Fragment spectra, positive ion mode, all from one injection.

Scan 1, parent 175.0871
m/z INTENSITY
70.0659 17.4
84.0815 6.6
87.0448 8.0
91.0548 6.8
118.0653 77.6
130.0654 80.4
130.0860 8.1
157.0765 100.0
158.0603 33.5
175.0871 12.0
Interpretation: Tentatively 2-amino-1-(1H-indol-3-yl)ethanone, NCC(=O)c1c[nH]c2ccccc12 (C10H10N2O, [M+H]+). RT = 134 s Energy setting: 40.
Chance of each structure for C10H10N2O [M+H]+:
2-amino-1-(1H-indol-3-yl)ethanone, NCC(=O)c1c[nH]c2ccccc12, p=0.65
none of these, p=0.35
Peak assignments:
175.0871 = precursor
158.0603 = C10H8NO+
157.0765 = C10H9N2+
130.0654 = C9H8N+
118.0653 = C8H8N+
91.0548 = C7H7+
70.0659 = C4H8N+

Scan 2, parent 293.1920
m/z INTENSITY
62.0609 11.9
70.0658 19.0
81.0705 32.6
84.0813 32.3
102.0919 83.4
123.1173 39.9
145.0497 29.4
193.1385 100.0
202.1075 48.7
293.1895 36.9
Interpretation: Likely multiply charged ion. This ion alone may not settle the call. RT = 135 s Energy setting: 40.

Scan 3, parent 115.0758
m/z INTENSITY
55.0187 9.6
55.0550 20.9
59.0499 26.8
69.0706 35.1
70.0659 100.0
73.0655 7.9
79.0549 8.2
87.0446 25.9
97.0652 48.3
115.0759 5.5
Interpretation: Neutral losses: H2O to 97.0652, CH2O2 to 69.0706. Small ions: 97.0652 C6H9O+, 87.0446 C4H7O2+, 73.0655 C4H9O+, 70.0659 C4H8N+, 69.0706 C5H9+, 59.0499 C3H7O+, 55.0550 C4H7+, 55.0187 C3H3O+. Formula: undetermined. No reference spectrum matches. The spectrum may be mixed. RT = 137 s Energy setting: 40.

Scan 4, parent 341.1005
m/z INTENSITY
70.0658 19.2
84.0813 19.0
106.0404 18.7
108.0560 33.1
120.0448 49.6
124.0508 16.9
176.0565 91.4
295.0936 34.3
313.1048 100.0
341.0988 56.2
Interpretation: Ion C15H13N6O4+, likely [M+H]+ of C15H12N6O4; structure open. Likely class: Pteridines and derivatives. RT = 140 s Energy setting: 40.
Chance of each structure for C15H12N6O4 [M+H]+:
Nc1nc2ncc(CN(C=O)c3ccc(C(=O)O)cc3)nc2c(=O)[nH]1, p=0.44
Nc1nc2ncc(CNc3ccc(C(=O)C(=O)O)cc3)nc2c(=O)[nH]1, p=0.12
Nc1nc2ncc(CNc3ccc(C(=O)OC=O)cc3)nc2c(=O)[nH]1 (in silico), p=0.03
none of these, p=0.41
Peak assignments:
341.0988 = precursor
313.1048 = C14H13N6O3+
295.0936 = C14H11N6O2+
176.0565 = C7H6N5O+
124.0508 = C5H6N3O+
120.0448 = C7H6NO+
108.0560 = C5H6N3+
106.0404 = C5H4N3+

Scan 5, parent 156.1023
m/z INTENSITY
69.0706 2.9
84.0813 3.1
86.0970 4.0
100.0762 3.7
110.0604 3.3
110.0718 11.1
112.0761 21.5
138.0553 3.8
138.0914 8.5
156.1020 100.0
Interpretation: The ion is C8H14NO2+. This scan alone may not settle the call. RT = 140 s Energy setting: 40.
Peak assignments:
156.1020 = precursor
138.0914 = C8H12NO+
112.0761 = C6H10NO+
110.0604 = C6H8NO+
100.0762 = C5H10NO+
86.0970 = C5H12N+
84.0813 = C5H10N+
69.0706 = C5H9+

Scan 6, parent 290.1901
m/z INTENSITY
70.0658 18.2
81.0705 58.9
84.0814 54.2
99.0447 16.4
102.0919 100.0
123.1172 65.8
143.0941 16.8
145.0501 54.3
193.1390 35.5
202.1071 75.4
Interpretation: Small ions: 123.1172 C9H15+, 102.0919 C5H12NO+, 99.0447 C5H7O2+, 84.0814 C5H10N+, 81.0705 C6H9+, 70.0658 C4H8N+. Formula: undetermined. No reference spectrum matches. RT = 141 s Energy setting: 40.

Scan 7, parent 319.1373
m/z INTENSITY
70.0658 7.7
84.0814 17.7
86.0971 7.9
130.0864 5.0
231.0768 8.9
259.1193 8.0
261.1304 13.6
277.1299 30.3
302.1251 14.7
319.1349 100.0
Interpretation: Small ions: 86.0971 C5H12N+, 84.0814 C5H10N+, 70.0658 C4H8N+. Formula: undetermined. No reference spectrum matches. RT = 142 s Energy setting: 40.

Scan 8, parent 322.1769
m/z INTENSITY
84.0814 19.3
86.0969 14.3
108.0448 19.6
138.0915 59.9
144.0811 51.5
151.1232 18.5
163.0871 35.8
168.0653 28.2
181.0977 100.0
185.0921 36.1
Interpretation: Tentative composition C16H24N3O4+. This spectrum alone may not be enough to confirm it. RT = 144 s Energy setting: 40.
Peak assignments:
185.0921 = C8H13N2O3+
181.0977 = C9H13N2O2+
168.0653 = C8H10NO3+
163.0871 = C9H11N2O+
151.1232 = C9H15N2+
144.0811 = C10H10N+
138.0915 = C8H12NO+
108.0448 = C6H6NO+
86.0969 = C5H12N+
84.0814 = C5H10N+

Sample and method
Organism: Mus musculus
MS platform: ABI Sciex 5600 TripleTOF
Treatment: ovariectomy plus saline injection
Material: Feces
Sample: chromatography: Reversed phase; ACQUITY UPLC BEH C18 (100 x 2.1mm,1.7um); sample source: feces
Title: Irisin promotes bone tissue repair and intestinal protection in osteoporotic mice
